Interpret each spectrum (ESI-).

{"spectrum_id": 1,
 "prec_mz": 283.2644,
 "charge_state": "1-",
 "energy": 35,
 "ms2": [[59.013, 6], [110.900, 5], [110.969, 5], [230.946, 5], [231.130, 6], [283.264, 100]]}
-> Tentative composition C18H35O2-. Retention 16.2 min.

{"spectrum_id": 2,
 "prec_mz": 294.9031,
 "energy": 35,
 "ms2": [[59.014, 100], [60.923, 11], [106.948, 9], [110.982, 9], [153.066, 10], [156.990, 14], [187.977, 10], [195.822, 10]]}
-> Reads as salt cluster ion (C4H6O8ClK2-). Retention 16.2 min.

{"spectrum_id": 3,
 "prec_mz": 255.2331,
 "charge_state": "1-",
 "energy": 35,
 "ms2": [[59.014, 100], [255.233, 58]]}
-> Ion C16H31O2-, likely [M-H]- of C16H32O2; structure open. Retention 16.2 min.
Chance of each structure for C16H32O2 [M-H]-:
- Tetradecyl acetate, CCCCCCCCCCCCCCOC(C)=O: 0.25
- tetradecan-2-yl acetate, CCCCCCCCCCCCC(C)OC(C)=O: 0.03
- something else: 0.72
Peak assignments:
- 255.233 = C16H31O2- (precursor)
- 59.014 = C2H3O2-

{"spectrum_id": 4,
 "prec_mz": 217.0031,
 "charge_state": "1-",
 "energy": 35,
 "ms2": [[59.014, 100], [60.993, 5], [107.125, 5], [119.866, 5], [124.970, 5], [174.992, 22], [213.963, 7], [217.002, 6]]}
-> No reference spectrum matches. Ranked ion formulas (unconfirmed): C4H11O6P2-, score 0.09. Neutral losses: C2H2O to 174.992. Retention 16.2 min.

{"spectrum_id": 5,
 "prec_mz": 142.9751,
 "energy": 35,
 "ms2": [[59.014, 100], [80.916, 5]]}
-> Tentative composition C2H4ClO5-. This ion alone may not settle the call. The spectrum may be mixed. Retention 16.2 min.

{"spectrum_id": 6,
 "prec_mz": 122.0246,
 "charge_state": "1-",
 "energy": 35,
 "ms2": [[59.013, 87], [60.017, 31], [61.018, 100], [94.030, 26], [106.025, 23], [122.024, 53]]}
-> Ion C6H4NO2-, likely [M-H]- of C6H5NO2; structure open. Retention 16.2 min.

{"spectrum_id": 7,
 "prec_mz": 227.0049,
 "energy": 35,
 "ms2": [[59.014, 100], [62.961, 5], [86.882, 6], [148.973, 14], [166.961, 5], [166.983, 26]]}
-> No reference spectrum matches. Ranked ion formulas (unconfirmed): C6H11O5S2-, score 0.19. Neutral losses: C2H4O2 to 166.983. Retention 16.2 min.

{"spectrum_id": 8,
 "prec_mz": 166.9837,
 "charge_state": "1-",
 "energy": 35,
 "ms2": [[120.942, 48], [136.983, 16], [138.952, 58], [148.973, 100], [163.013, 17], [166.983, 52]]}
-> Likely inorganic or metal-containing ion. Retention 16.2 min.

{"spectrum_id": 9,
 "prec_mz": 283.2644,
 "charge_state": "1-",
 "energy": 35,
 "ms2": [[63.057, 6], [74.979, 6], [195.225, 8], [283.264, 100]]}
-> Tentative composition C18H35O2-. A better scan would help confirm this. Retention 16.2 min.

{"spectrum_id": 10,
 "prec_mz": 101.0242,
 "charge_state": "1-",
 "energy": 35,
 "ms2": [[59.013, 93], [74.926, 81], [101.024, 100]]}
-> Composition C4H5O3-; not identified further. A better scan would help confirm this. Retention 16.2 min.
Peak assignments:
- 101.024 = C4H5O3- (precursor)
- 59.013 = C2H3O2-

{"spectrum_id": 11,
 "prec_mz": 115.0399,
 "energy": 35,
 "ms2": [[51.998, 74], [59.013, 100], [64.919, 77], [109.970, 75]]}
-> Composition C5H7O3-; not identified further. A better scan would help confirm this. Much of the strong signal is not assigned to this ion. The spectrum may be mixed. Retention 16.3 min.

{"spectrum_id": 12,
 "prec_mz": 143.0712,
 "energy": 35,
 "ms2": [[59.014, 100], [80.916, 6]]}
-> Ion C7H11O3-, likely [M-H]- of C7H12O3; structure open. The spectrum may be mixed. Retention 16.3 min.
Peak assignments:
- 59.014 = C2H3O2-

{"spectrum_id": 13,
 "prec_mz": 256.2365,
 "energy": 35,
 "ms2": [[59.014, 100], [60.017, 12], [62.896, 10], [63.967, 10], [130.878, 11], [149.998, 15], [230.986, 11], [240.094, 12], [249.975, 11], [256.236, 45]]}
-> Ion C16H31O2-, likely [M-H]- of C16H32O2; structure open. What was isolated is the M+1 isotope of that ion. Retention 16.3 min.

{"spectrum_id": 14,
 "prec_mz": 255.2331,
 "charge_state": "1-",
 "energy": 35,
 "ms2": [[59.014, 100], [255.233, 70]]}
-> Ion C16H31O2-, likely [M-H]- of C16H32O2; structure open. Retention 16.3 min.
Peak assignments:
- 255.233 = C16H31O2- (precursor)
- 59.014 = C2H3O2-

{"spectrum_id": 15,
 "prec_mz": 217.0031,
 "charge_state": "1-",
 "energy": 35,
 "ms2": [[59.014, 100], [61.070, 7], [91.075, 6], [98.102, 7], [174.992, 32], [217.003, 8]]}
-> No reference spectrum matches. Ranked ion formulas (unconfirmed): C4H11O6P2-, score 0.21. Neutral losses: C2H2O to 174.992. Retention 16.3 min.

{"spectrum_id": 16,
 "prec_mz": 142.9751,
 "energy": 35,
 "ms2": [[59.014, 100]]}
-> Tentative composition C2H4ClO5-. This ion alone may not settle the call. The spectrum may be mixed. Retention 16.3 min.

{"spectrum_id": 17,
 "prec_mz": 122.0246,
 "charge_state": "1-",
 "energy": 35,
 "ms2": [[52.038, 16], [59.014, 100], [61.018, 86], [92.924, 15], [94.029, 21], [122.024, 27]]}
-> Tentative composition C6H4NO2-. Retention 16.3 min.

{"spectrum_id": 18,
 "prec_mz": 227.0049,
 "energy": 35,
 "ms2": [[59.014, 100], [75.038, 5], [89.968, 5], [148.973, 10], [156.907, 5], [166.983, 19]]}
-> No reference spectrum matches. No formula scored well. Neutral losses: C2H4O2 to 166.983. Retention 16.3 min.

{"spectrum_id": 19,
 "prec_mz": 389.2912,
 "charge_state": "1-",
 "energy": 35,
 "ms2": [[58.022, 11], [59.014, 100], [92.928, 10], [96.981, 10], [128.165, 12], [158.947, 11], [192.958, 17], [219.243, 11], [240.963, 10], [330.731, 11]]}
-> Tentative composition C21H41O6-. Retention 16.3 min.
Peak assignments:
- 59.014 = C2H3O2-

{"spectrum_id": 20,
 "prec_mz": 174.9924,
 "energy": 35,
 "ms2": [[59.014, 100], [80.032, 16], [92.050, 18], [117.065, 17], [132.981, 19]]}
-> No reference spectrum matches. No formula scored well. Neutral losses: C2H2O to 132.981. Retention 16.3 min.

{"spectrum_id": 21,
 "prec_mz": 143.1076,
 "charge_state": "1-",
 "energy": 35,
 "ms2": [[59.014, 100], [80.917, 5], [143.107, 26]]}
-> Ion C8H15O2-, likely [M-H]- of C8H16O2; structure open. Retention 16.3 min.
Chance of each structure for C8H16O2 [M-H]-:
- Hexyl acetate, CCCCCCOC(C)=O: 0.25
- something else: 0.75
Peak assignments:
- 143.107 = C8H15O2- (precursor)
- 59.014 = C2H3O2-

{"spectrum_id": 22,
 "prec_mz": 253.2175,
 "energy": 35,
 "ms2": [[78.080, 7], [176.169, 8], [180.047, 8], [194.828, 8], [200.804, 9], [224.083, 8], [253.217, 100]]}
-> Tentative composition C16H29O2-. Retention 16.3 min.

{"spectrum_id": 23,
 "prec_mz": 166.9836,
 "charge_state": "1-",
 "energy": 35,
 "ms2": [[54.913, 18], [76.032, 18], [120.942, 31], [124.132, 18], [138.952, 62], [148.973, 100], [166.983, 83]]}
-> Likely inorganic or metal-containing ion. A better scan would help confirm this. Retention 16.3 min.

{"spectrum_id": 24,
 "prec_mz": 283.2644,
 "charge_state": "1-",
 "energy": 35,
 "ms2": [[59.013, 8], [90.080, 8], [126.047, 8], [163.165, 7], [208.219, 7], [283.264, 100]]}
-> Tentative composition C18H35O2-. Retention 16.3 min.

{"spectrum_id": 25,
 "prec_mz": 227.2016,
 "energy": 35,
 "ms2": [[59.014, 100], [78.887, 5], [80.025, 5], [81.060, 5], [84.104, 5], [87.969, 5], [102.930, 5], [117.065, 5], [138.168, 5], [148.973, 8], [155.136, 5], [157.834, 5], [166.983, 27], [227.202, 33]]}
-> Ion C14H27O2-, likely [M-H]- of C14H28O2; structure open. A better scan would help confirm this. The spectrum may be mixed. Retention 16.3 min.
Chance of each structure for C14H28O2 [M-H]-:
- Dodecyl acetate, CCCCCCCCCCCCOC(C)=O: 0.16
- something else: 0.84
Peak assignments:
- 227.202 = C14H27O2- (precursor)
- 59.014 = C2H3O2-

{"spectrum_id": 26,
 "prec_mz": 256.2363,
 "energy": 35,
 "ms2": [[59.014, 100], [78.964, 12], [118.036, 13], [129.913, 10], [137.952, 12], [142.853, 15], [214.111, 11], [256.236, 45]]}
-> Composition C16H31O2-; not identified further. What was isolated is the M+1 isotope of that ion. Retention 16.4 min.

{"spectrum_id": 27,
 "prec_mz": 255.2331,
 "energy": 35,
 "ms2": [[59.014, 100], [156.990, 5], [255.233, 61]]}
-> Ion C16H31O2-, likely [M-H]- of C16H32O2; structure open. Retention 16.4 min.
Chance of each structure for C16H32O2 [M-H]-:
- Tetradecyl acetate, CCCCCCCCCCCCCCOC(C)=O: 0.23
- something else: 0.77
Peak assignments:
- 255.233 = C16H31O2- (precursor)
- 59.014 = C2H3O2-

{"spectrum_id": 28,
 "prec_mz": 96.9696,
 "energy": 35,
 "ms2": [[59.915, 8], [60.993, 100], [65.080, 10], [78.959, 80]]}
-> Composition CH2ClO3-; not identified further. A better scan would help confirm this. Retention 16.4 min.
Chance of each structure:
- chloromethanetriol, OC(O)(O)Cl as [M-H]-: 0.21
- Carbonic acid, O=C(O)O as [M+Cl]-: 0.09
- something else: 0.70
Peak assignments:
- 78.959 = CClO2-
- 60.993 = CHO3-

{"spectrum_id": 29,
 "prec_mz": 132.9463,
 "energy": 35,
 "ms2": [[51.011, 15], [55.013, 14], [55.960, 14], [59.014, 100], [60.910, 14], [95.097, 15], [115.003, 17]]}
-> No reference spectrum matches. No formula scored well. Retention 16.4 min.

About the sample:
Source: Vibrio cholerae
MS platform: Thermo Fusion Orbitrap
Sample: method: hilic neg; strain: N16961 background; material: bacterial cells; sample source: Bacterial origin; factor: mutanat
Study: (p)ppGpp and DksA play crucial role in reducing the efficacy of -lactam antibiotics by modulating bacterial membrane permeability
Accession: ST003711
